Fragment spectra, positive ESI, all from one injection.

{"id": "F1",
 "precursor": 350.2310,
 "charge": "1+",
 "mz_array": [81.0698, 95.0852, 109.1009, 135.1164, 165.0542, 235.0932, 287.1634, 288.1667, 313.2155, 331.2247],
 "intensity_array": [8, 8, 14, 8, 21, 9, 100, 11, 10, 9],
 "ion": ["C6H9+", "C7H11+", "C8H13+", "C10H15+", "C9H9O3+", "", "C18H23O3+ (C2H9NO lost)", "", "", ""]}
Best ion formula, uncertain: C20H32NO4+. Another ion of the same compound would help confirm this. tR 320 s.

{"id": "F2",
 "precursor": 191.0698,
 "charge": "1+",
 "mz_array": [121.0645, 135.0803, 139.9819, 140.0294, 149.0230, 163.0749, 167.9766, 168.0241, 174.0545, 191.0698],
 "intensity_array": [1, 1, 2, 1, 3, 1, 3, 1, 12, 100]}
Probably not a sample metabolite as such: calcium adduct ion, CaC5H15N2O3+. tR 320 s.

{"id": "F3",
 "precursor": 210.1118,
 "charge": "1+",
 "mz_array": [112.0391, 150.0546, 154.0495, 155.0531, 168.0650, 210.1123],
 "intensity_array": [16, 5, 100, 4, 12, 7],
 "ion": ["C5H6NO2+ (C6H10O lost)", "C8H8NO2+ (C3H8O lost)", "C7H8NO3+ (C4H8 lost)", "", "C8H10NO3+ (C3H6 lost)", "C11H16NO3+ precursor"]}
Ion C11H16NO3+, likely [M+H]+ of C11H15NO3; structure open. tR 321 s.

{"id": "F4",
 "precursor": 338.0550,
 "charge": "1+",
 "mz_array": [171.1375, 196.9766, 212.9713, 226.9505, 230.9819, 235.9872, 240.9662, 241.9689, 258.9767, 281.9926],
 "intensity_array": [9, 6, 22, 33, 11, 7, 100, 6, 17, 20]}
Likely inorganic or metal-containing ion. tR 323 s.

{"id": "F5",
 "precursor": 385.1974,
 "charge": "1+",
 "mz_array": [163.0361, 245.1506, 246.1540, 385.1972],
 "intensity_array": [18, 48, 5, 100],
 "ion": ["C7H8NaO3+", "C14H22NaO2+", "", "C21H30NaO5+ precursor"]}
Ion C21H30NaO5+, likely [M+Na]+ of C21H30O5; structure open. tR 323 s.
Chance of each structure for C21H30O5 [M+Na]+: Talarolutin A, CC1CC(=O)C2=C(O1)OC1(C)CCC3C(C)(C)C(O)CC(=O)C3(C)C1C2 6%; CC1CC(=O)C2=C(O1)OC1(C)CCC3(O)C(C)(C)CCC(=O)C3(C)C1C2 4%; something else 90%

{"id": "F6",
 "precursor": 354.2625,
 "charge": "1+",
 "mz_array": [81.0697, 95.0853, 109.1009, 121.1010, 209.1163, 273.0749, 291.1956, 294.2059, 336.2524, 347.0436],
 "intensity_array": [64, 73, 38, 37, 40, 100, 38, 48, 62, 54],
 "ion": ["C6H9+", "C7H11+", "C8H13+", "C9H13+", "C12H17O3+", "", "C18H27O3+ (C2H9NO lost)", "C17H28NO3+ (C3H8O lost)", "C20H34NO3+ (H2O lost)", ""]}
Ion C20H36NO4+, likely [M+H]+ of C20H35NO4; structure open. A better scan would help confirm this. tR 323 s.

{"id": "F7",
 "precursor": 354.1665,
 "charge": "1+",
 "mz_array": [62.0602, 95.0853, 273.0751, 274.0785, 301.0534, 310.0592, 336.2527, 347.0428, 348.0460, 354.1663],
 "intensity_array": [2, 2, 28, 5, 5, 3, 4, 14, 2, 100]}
Best ion formula, uncertain: C19H25NNaO4+. tR 325 s.

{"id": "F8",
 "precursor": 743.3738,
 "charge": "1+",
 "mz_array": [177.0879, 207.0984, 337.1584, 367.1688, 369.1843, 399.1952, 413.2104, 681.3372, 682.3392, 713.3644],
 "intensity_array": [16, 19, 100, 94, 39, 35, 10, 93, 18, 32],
 "ion": ["C9H14NaO2+", "C10H16NaO3+", "C25H21O+", "C26H23O2+", "C26H25O2+", "C27H27O3+", "C28H29O3+", "C40H50NaO8+ (C2H6O2 lost)", "", "C41H54NaO9+ (CH2O lost)"]}
Best ion formula, uncertain: C42H56NaO10+. A better scan would help confirm this. tR 327 s.

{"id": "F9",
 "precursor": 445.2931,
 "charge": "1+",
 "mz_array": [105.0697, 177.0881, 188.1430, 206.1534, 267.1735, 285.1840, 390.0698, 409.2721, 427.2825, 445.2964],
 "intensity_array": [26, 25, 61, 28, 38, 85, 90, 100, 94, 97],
 "ion": ["C8H9+", "", "", "", "C19H23O+", "C19H25O2+", "", "C27H37O3+ (2 H2O lost)", "C27H39O4+ (H2O lost)", "C27H41O5+ precursor"]}
Ion C27H41O5+, likely [M+H]+ of C27H40O5; structure open. tR 327 s.

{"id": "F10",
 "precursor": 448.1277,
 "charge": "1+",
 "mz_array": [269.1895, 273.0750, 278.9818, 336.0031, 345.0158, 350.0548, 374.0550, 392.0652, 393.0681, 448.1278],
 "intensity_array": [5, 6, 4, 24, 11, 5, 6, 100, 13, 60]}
Likely metal adduct ion. tR 327 s.

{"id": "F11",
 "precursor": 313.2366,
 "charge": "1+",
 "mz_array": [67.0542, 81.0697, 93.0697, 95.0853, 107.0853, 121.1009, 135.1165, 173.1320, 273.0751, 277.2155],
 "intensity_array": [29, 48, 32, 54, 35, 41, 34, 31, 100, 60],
 "ion": ["C5H7+", "C6H9+", "C7H9+", "C7H11+", "C8H11+", "C9H13+", "C10H15+", "", "", "C18H29O2+ (2 H2O lost)"]}
Ion formula C18H33O4+; adduct and structure open. tR 327 s.

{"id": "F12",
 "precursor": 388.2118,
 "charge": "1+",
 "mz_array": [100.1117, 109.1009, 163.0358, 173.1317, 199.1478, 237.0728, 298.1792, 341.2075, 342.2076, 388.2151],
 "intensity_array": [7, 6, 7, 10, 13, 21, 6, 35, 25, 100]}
Ion formula C22H30NO5+; adduct and structure open. A better scan would help confirm this. tR 328 s.

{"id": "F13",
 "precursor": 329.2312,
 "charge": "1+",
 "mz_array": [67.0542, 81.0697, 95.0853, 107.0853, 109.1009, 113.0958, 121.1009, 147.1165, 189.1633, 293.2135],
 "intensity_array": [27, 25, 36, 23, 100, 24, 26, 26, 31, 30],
 "ion": ["C5H7+", "C6H9+", "C7H11+", "C8H11+", "C8H13+", "C7H13O+", "C9H13+", "C11H15+", "", ""]}
A weak lead: FA 18:1;O4, C18H34O6, [M+H-H2O]+. A better scan would help confirm this. tR 328 s.

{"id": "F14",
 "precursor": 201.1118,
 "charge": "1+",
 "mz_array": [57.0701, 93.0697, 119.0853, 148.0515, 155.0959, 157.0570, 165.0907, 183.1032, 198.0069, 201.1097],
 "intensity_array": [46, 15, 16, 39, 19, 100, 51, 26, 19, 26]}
Ion C10H17O4+, likely [M+H]+ of C10H16O4; structure open. tR 329 s.

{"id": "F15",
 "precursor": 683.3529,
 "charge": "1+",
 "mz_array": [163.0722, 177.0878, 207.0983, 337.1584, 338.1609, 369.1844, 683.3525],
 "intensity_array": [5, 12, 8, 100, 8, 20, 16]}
Not annotated. tR 332 s.

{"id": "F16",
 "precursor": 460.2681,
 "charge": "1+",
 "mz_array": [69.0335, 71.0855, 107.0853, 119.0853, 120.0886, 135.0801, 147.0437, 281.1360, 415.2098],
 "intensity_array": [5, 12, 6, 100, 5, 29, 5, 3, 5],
 "ion": ["C4H5O+", "C5H11+", "C8H11+", "C9H11+", "", "C9H11O+", "C9H7O2+", "", "C24H31O6+ (C2H7N lost)"]}
Ion formula C26H38NO6+; adduct and structure open. A better scan would help confirm this. tR 333 s.

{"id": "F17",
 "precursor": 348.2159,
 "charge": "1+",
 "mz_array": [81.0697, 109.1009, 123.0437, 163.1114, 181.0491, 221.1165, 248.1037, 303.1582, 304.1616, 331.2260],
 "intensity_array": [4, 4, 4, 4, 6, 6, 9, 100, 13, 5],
 "ion": ["C6H9+", "C8H13+", "", "C11H15O+", "C9H9O4+", "C13H17O3+", "", "C18H23O4+ (C2H7N lost)", "", ""]}
Best ion formula, uncertain: C20H30NO4+. tR 334 s.

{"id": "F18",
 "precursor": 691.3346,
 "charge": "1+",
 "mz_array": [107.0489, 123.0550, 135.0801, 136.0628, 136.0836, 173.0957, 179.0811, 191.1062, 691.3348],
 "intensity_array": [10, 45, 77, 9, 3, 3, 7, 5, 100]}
Formula candidates: C26H47N10O12+ (100% of fragment height). Low-mass fragments fit 135.0801 C9H11O+, 123.0550 C6H7N2O+, 107.0489 C7H7O+. tR 334 s.

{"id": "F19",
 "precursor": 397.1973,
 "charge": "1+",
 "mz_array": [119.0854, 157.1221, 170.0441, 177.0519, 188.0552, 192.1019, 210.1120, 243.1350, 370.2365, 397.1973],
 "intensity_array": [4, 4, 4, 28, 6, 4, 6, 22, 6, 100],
 "ion": ["C9H11+", "C9H17O2+", "", "C8H10NaO3+", "", "", "", "C14H20NaO2+", "", "C22H30NaO5+ precursor"]}
Ion C22H30NaO5+, likely [M+Na]+ of C22H30O5; structure open. tR 336 s.

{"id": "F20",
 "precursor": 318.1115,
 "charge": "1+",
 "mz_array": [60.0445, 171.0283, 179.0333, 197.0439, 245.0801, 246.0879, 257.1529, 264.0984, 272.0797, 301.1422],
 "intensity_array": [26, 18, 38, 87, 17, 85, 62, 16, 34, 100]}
Low-mass fragments fit 60.0445 C2H6NO+. tR 336 s.

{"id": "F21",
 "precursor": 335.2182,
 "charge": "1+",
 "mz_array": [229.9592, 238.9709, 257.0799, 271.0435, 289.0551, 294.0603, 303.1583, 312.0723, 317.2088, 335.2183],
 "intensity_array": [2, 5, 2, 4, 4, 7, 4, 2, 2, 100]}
Ion C18H32NaO4+, likely [M+Na]+ of C18H32O4; structure open. tR 337 s.

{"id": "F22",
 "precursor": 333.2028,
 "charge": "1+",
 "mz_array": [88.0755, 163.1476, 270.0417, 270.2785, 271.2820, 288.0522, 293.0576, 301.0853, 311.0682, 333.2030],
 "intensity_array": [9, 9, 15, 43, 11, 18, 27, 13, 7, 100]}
Best ion formula, uncertain: C18H30NaO4+. Another ion of the same compound would help confirm this. tR 337 s.

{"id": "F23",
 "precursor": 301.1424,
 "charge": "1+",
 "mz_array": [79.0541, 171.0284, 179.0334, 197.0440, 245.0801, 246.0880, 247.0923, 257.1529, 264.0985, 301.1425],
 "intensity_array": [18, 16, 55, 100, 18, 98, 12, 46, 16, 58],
 "ion": ["C6H7+", "", "C9H7O4+", "", "C14H13O4+ (C4H8 lost)", "C14H14O4+•", "", "C17H21O2+ (CO2 lost)", "", "C18H21O4+ precursor"]}
Best ion formula, uncertain: C18H21O4+. tR 338 s.

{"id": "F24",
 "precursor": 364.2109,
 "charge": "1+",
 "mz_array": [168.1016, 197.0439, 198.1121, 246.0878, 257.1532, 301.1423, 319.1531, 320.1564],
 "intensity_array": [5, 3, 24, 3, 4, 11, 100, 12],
 "ion": ["C9H14NO2+", "", "C10H16NO3+", "", "", "C18H21O4+ (C2H9NO lost)", "C18H23O5+ (C2H7N lost)", ""]}
Best ion formula, uncertain: C20H30NO5+. tR 338 s.

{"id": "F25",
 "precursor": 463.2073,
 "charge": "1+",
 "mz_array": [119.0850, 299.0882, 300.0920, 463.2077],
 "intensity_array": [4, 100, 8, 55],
 "ion": ["", "C15H16NaO5+", "", "C26H32NaO6+ precursor"]}
Best ion formula, uncertain: C26H32NaO6+. tR 339 s.

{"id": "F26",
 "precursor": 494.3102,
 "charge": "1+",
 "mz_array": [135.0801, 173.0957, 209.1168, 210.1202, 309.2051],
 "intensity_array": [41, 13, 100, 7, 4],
 "ion": ["C9H11O+", "C12H13O+", "C12H17O3+", "", ""]}
[M+NH4]+ of C27H40O7, probably CCCCOCCOCC(O)COc1ccc(C(C)(C)c2ccc(OCC(O)CO)cc2)cc1. tR 339 s.
Chance of each structure for C27H40O7 [M+NH4]+: CCCCOCCOCC(O)COc1ccc(C(C)(C)c2ccc(OCC(O)CO)cc2)cc1 78%; something else 22%

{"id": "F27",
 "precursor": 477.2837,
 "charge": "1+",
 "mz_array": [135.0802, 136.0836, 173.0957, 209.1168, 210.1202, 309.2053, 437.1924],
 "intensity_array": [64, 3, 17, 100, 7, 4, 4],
 "ion": ["C9H11O+", "", "C12H13O+", "C12H17O3+", "", "", ""]}
[M+H]+ of C27H40O7, probably CCCCOCCOCC(O)COc1ccc(C(C)(C)c2ccc(OCC(O)CO)cc2)cc1. tR 339 s.
Chance of each structure for C27H40O7 [M+H]+: CCCCOCCOCC(O)COc1ccc(C(C)(C)c2ccc(OCC(O)CO)cc2)cc1 74%; something else 26%

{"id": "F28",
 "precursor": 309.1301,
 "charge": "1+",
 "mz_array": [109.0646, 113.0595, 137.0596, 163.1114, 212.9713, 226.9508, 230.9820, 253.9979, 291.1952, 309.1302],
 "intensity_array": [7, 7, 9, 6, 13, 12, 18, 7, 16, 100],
 "ion": ["C7H9O+", "C6H9O2+", "C8H9O2+", "C11H15O+", "", "", "", "", "", "C14H22NaO6+ precursor"]}
Ion formula C14H22NaO6+; adduct and structure open. Another ion of the same compound would help confirm this. tR 340 s.

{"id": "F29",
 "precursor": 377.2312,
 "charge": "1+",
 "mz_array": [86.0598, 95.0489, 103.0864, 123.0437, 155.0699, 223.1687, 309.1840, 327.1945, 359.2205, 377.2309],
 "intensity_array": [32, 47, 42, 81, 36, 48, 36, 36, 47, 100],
 "ion": ["", "C6H7O+", "", "C7H7O2+", "C8H11O3+", "C14H23O2+", "C21H25O2+ (CH8O3 lost)", "C21H27O3+ (CH6O2 lost)", "C22H31O4+ (H2O lost)", "C22H33O5+ precursor"]}
Ion C22H33O5+, likely [M+H]+ of C22H32O5; structure open. Class: Prenol lipids. tR 340 s.

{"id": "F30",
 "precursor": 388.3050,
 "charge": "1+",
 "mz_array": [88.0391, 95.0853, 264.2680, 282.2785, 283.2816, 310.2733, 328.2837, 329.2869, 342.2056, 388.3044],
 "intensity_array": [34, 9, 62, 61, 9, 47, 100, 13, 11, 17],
 "ion": ["C3H6NO2+", "C7H11+", "C18H34N+", "C18H36NO+", "", "C19H36NO2+ (C2H6O3 lost)", "C19H38NO3+ (C2H4O2 lost)", "", "", "C21H42NO5+ precursor"]}
Ion C21H42NO5+, likely [M+H]+ of C21H41NO5; structure open. tR 341 s.

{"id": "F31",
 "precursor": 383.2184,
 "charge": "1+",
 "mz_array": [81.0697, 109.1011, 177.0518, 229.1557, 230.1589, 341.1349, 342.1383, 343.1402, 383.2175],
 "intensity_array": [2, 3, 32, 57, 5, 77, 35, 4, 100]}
Ion C22H32NaO4+, likely [M+Na]+ of C22H32O4; structure open. tR 342 s.

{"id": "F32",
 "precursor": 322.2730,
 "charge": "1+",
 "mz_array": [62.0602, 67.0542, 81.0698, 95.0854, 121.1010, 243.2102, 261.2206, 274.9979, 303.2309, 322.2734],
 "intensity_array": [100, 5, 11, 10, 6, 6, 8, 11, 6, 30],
 "ion": ["C2H8NO+", "C5H7+", "C6H9+", "C7H11+", "C9H13+", "C18H27+ (C2H9NO2 lost)", "C18H29O+ (C2H7NO lost)", "", "", "C20H36NO2+ precursor"]}
A weak lead: NAE 18:3, C20H35NO2, [M+H]+. tR 344 s.

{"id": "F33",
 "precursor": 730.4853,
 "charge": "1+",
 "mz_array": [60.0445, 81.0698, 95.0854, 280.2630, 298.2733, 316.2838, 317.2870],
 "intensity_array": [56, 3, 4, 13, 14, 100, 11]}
Formula candidates: C42H68NO9+ (88% of fragment height). Low-mass fragments fit 60.0445 C2H6NO+. tR 345 s.

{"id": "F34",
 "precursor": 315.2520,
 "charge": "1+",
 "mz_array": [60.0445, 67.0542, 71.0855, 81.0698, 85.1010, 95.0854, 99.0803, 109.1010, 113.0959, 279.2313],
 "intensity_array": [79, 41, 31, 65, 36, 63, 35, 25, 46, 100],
 "ion": ["", "C5H7+", "C5H11+", "C6H9+", "C6H13+", "C7H11+", "C6H11O+", "C8H13+", "C7H13O+", "C18H31O2+ (2 H2O lost)"]}
A weak lead: FA 18:1;O2, C18H34O4, [M+H]+. tR 345 s.

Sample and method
Acquired on: Q Exactive
Sample: method: C18 reverse phase, positive ESI, Q Exactive; run type: medium control; extract: ethyl acetate; material: fungal culture extract; time: 3 weeks
Project: Chemical and Genetic Fungal Diversity
